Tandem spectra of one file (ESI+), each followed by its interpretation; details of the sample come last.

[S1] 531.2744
531.2759:100.0(C33H39O6+ precursor) 411.1811:13.0(C24H27O6+) 397.2022:16.8(C24H29O5+) 307.1188:8.0(C16H19O6+) 263.1284:13.3(C15H19O4+) 243.1019:2.8(C15H15O3+) 235.1479:4.3(C18H19+) 133.0643:14.7(C9H9O+) 119.0854:65.3(C9H11+)
Assignment: Best ion formula, uncertain: C33H39O6+. Another ion of the same compound would help confirm this. (p = 0.77). Elutes at 2.7 min.

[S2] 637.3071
637.3054:100.0(C33H51O8P2+ precursor) 581.2434:65.5(C29H43O8P2+ loss of C4H8) 525.1813:18.6(C25H35O8P2+) 469.1171:3.7(C21H27O8P2+) 393.0864:5.5(C15H23O8P2+) 337.0245:5.3
Assignment: Best ion formula, uncertain: C33H51O8P2+. Another ion of the same compound would help confirm this. (p = 0.76). Elutes at 2.7 min.

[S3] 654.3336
654.3311:12.3(C33H54NO8P2+ precursor) 637.3053:100.0(C33H51O8P2+ loss of NH3) 581.2430:27.1(C29H43O8P2+ loss of C4H11N) 525.1813:10.7(C25H35O8P2+)
Assignment: [M+NH4]+ of C33H50O8P2; best candidate, uncertain: CC(C)(C)c1ccc(OP2(=O)OCC3(CO2)COP(=O)(Oc2ccc(C(C)(C)C)cc2C(C)(C)C)OC3)c(C(C)(C)C)c1. (p = 0.63). Elutes at 2.7 min.
Ranked candidates for C33H50O8P2 [M+NH4]+: CC(C)(C)c1ccc(OP2(=O)OCC3(CO2)COP(=O)(Oc2ccc(C(C)(C)C)cc2C(C)(C)C)OC3)c(C(C)(C)C)c1, p=0.63; something else, p=0.37

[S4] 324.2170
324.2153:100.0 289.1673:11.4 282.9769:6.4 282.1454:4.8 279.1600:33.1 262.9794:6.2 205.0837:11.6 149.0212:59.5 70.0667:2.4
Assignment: Best ion formula, uncertain: C18H30NO4+. This scan alone may not settle the call. Elutes at 3.0 min.

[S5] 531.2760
531.2755:100.0(C33H39O6+ precursor) 411.1801:6.8(C24H27O6+) 397.2014:10.5(C24H29O5+) 307.1168:3.9(C16H19O6+) 263.1272:9.1(C15H19O4+) 243.1018:2.1(C15H15O3+) 235.1503:2.5 133.0642:8.4(C9H9O+) 119.0852:39.5(C9H11+)
Assignment: Best ion formula, uncertain: C33H39O6+. Another ion of the same compound would help confirm this. (p = 0.79). Elutes at 3.1 min.

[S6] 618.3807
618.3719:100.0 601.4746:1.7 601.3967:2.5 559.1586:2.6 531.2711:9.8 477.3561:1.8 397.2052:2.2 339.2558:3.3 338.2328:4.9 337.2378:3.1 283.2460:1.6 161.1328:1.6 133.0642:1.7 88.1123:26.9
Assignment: Formula candidates: C38H52NO6+ (63% of fragment height). Assuming C38H52NO6+: peaks explained: 531.2711 C33H39O6+, 338.2328 C19H32NO4+, 337.2378 C20H33O4+, 161.1328 C12H17+, 133.0642 C9H9O+, 88.1123 C5H14N+. Elutes at 3.1 min.

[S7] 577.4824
577.4814:100.0(C36H65O5+ precursor) 559.4708:58.7(C36H63O4+ loss of H2O) 541.4589:7.4(C36H61O3+ loss of 2 H2O) 532.2835:8.5 523.4435:6.8 463.3752:3.2 435.3467:4.1(C27H47O4+) 405.3698:2.7 391.3509:4.2
Assignment: Best ion formula, uncertain: C36H65O5+. This scan alone may not settle the call. (p = 0.77). Elutes at 3.2 min.

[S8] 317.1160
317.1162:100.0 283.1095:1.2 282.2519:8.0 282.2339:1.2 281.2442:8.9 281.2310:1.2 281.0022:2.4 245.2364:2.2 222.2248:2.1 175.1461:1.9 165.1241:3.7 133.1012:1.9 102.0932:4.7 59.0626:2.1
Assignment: Best ion formula, uncertain: C16H22KO4+. Another ion of the same compound would help confirm this. Elutes at 3.2 min.

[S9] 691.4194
691.4171:41.0(C40H60NaO8+ precursor) 413.2664:100.0 301.1412:32.4(C16H22NaO4+)
Assignment: Best ion formula, uncertain: C40H60NaO8+. (p = 0.90). Elutes at 3.4 min.

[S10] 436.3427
436.3417:100.0(C26H46NO4+ precursor) 419.3603:14.9 419.3004:4.7 401.3240:9.2 395.3041:3.0 395.0965:3.0 391.2820:41.3(C24H39O4+ loss of C2H7N) 377.1260:9.9 279.1592:6.7(C16H23O4+) 261.0513:3.1 261.0401:4.6 217.0495:5.6 167.0302:4.2 149.0229:29.4(C8H5O3+)
Assignment: Likely formula C26H42O4 ([M+NH4]+, ion C26H46NO4+). Likely class: Benzene and substituted derivatives. This scan alone may not settle the call. (p = 0.85). Elutes at 3.4 min.

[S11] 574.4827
574.4792:76.4(C36H64NO4+ precursor) 557.4571:57.1(C36H61O4+ loss of NH3) 539.4503:11.9 296.1876:5.1 279.2326:8.6(C18H31O2+) 279.1568:100.0 277.2153:13.8(C18H29O2+) 205.0847:32.3(C12H13O3+) 149.0233:42.9(C8H5O3+)
Assignment: Best ion formula, uncertain: C36H64NO4+. (p = 0.65). Elutes at 3.6 min.

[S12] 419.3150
419.3157:100.0(C26H43O4+ precursor) 363.1014:7.1 362.0984:4.0 337.1859:5.3 335.1734:3.5 293.1745:16.4(C17H25O4+) 275.1644:17.3(C17H23O3+) 225.0561:3.9 167.0322:5.0 149.0229:55.6(C8H5O3+) 127.1480:16.1(C9H19+) 85.1015:13.3(C6H13+) 71.0863:15.7(C5H11+) 57.0726:6.7
Assignment: Likely Diisononyl phthalate, CC(C)CCCCCCOC(=O)c1ccccc1C(=O)OCCCCCCC(C)C or a close isomer (C26H42O4, [M+H]+). Likely class: Benzene and substituted derivatives. (p = 0.73). Elutes at 4.7 min.
Ranked candidates for C26H42O4 [M+H]+: Diisononyl phthalate, CC(C)CCCCCCOC(=O)c1ccccc1C(=O)OCCCCCCC(C)C, p=0.73; Bis(3,5,5-trimethylhexyl) phthalate, CC(CCOC(=O)c1ccccc1C(=O)OCCC(C)CC(C)(C)C)CC(C)(C)C, p=0.08; something else, p=0.19

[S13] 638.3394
638.3371:11.7(C33H54NO7P2+ precursor) 623.1345:7.2 622.9518:5.9 622.7524:7.8 622.3597:5.9 621.3099:100.0(C33H51O7P2+ loss of NH3) 565.2473:43.0(C29H43O7P2+ loss of C4H11N) 509.1844:30.5(C25H35O7P2+) 453.1223:14.2(C21H27O7P2+) 335.1768:17.0(C19H28O3P+) 279.1141:10.7(C15H20O3P+) 271.2053:11.7(C19H27O+) 223.0514:7.5(C11H12O3P+) 215.1430:5.7(C15H19O+)
Assignment: Best ion formula, uncertain: C33H54NO7P2+. (p = 0.59). Elutes at 4.7 min.
Ranked candidates for C33H50O7P2 [M+NH4]+: CC(C)(C)c1ccc(OP2OCC3(CO2)COP(=O)(Oc2ccc(C(C)(C)C)cc2C(C)(C)C)OC3)c(C(C)(C)C)c1, p=0.39; something else, p=0.61

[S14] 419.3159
419.3139:100.0(C26H43O4+ precursor) 293.1738:7.2(C17H25O4+) 275.1639:18.6(C17H23O3+) 149.0230:54.0(C8H5O3+) 127.1481:11.0(C9H19+) 85.1016:8.3(C6H13+) 71.0867:11.9 57.0722:4.4
Assignment: Likely Diisononyl phthalate, CC(C)CCCCCCOC(=O)c1ccccc1C(=O)OCCCCCCC(C)C or a close isomer (C26H42O4, [M+H]+). Likely class: Benzene and substituted derivatives. (p = 0.76). Elutes at 4.9 min.
Ranked candidates for C26H42O4 [M+H]+: Diisononyl phthalate, CC(C)CCCCCCOC(=O)c1ccccc1C(=O)OCCCCCCC(C)C, p=0.76; Bis(3,5,5-trimethylhexyl) phthalate, CC(CCOC(=O)c1ccccc1C(=O)OCCC(C)CC(C)(C)C)CC(C)(C)C, p=0.08; something else, p=0.16

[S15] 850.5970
850.5951:100.0(C48H85NO9P+ precursor) 832.5876:86.0(C48H83NO8P+ loss of H2O) 791.5023:3.7 184.0730:13.5(C5H15NO4P+)
Assignment: Probably PC 40:6;O, C48H84NO9P, as [M+H]+. (p = 0.85). Elutes at 5.2 min.

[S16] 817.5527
817.5512:100.0(C48H73N4O7+ precursor) 782.5062:32.6(C48H68N3O6+ loss of H2O + NH3) 744.4585:17.2(C44H62N3O7+ loss of C4H11N) 688.3973:26.0(C40H54N3O7+) 632.3338:20.1(C36H46N3O7+) 564.3437:55.3(C33H46N3O5+) 346.1765:13.6(C18H24N3O4+) 260.1650:4.3(C16H22NO2+) 219.1743:58.2(C15H23O+) 217.1584:11.1(C15H21O+)
Assignment: Likely formula C48H69N3O7 ([M+NH4]+, ion C48H73N4O7+). Likely class: Benzene and substituted derivatives. (p = 0.74). Elutes at 5.4 min.
Ranked candidates for C48H69N3O7 [M+NH4]+: CC(C)(C)c1cc(Cn2c(=O)n(Cc3cc(C(C)(C)C)c(O)c(C(C)(C)C)c3)c(=O)n(C(O)c3cc(C(C)(C)C)c(O)c(C(C)(C)C)c3)c2=O)cc(C(C)(C)C)c1O (in silico), p=0.12; CC(C)(C)c1cc(Cn2c(=O)n(Cc3cc(C(C)(C)C)c(O)c(C(C)(C)C)c3)c(=O)n(Cc3cc(C(C)(C)C)c(O)c(C(C)(C)CO)c3)c2=O)cc(C(C)(C)C)c1O (in silico), p=0.04; something else, p=0.84

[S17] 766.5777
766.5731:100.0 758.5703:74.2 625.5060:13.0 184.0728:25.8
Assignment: Composition C44H81NO7P+; not identified further. Elutes at 6.3 min.

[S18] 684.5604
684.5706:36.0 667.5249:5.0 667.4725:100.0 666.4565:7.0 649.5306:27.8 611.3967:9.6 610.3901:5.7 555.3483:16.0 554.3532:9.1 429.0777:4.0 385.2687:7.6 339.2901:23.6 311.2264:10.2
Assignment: Composition C43H74NO5+; not identified further. Elutes at 7.7 min.

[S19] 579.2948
579.2945:19.0(C32H44NaO8+ precursor) 301.1415:100.0(C16H22NaO4+)
Assignment: Composition C32H44NaO8+; not identified further. This scan alone may not settle the call. (p = 0.97). Elutes at 7.9 min.

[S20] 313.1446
313.1449:71.5(C19H21O4+ precursor) 295.2075:6.8 269.0309:6.5 257.2503:4.7 239.0646:4.6 205.0939:8.2 205.0850:18.6(C12H13O3+) 149.0226:100.0(C8H5O3+) 105.0274:16.5 91.0556:49.7
Assignment: Likely Benzyl butyl phthalate, CCCCOC(=O)c1ccccc1C(=O)OCc1ccccc1 or a close isomer (C19H20O4, [M+H]+). Likely class: Benzene and substituted derivatives. This scan alone may not settle the call. (p = 0.80). Elutes at 8.0 min.
Ranked candidates for C19H20O4 [M+H]+: Benzyl butyl phthalate, CCCCOC(=O)c1ccccc1C(=O)OCc1ccccc1, p=0.80; something else, p=0.20

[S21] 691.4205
691.4189:32.0(C40H60NaO8+ precursor) 413.2657:100.0(C24H38NaO4+) 301.1419:31.5
Assignment: Best ion formula, uncertain: C40H60NaO8+. (p = 0.90). Elutes at 8.0 min.

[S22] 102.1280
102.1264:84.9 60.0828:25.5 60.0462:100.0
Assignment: Best ion formula, uncertain: C6H16N+. Some main peaks are unassigned, so the spectrum may be mixed. Elutes at 8.1 min.

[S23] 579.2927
579.2977:17.2(C32H44NaO8+ precursor) 561.5782:4.2 301.1410:100.0(C16H22NaO4+)
Assignment: Best ion formula, uncertain: C32H44NaO8+. (p = 0.76). Elutes at 8.2 min.

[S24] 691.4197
691.4207:33.7(C40H60NaO8+ precursor) 413.2668:100.0 301.1414:32.4(C16H22NaO4+)
Assignment: Best ion formula, uncertain: C40H60NaO8+. (p = 0.87). Elutes at 8.2 min.

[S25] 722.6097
722.6058:44.4(C47H80NO4+ precursor) 705.5056:6.2 687.5698:7.8(C47H75O3+ loss of H2O + NH3) 369.3524:100.0(C27H45+)
Assignment: Probably CE 20:4;O2, C47H76O4, as [M+NH4]+. (p = 0.87). Elutes at 8.8 min.

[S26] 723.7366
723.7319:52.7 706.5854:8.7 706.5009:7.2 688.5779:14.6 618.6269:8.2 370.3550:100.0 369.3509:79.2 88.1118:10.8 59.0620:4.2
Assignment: Formula candidates: C46H95N2O3+ (49% of fragment height). The first would be C46H94N2O3 as [M+H]+. Assuming C46H95N2O3+: assigned ions: 369.3509 C27H45+, 88.1118 C5H14N+. Elutes at 8.8 min.

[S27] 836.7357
819.6965:11.3 801.6918:100.0(C51H93O6+ loss of H2O + NH3) 672.6260:21.2(C44H82NO3+) 591.4947:11.4(C37H67O5+) 573.4810:19.3 549.4883:9.2(C35H65O4+) 545.4612:9.9 537.4504:11.2(C33H61O5+) 523.4725:30.6(C33H63O4+) 429.3787:9.2 358.0671:12.4 357.0689:20.5 356.0739:12.4 355.0664:10.3
Assignment: Best ion formula, uncertain: C51H98NO7+. Likely class: Glycerolipids. This scan alone may not settle the call. (p = 0.80). Elutes at 9.0 min.

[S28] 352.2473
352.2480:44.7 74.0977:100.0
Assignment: Best ion formula, uncertain: C20H34NO4+. This scan alone may not settle the call. Elutes at 10.9 min.

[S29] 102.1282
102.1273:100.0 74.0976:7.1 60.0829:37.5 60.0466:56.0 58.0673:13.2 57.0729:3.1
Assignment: Best ion formula, uncertain: C6H16N+. Possibly formed in the source. Elutes at 11.2 min.

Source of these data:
Run type: pooled QC
Project: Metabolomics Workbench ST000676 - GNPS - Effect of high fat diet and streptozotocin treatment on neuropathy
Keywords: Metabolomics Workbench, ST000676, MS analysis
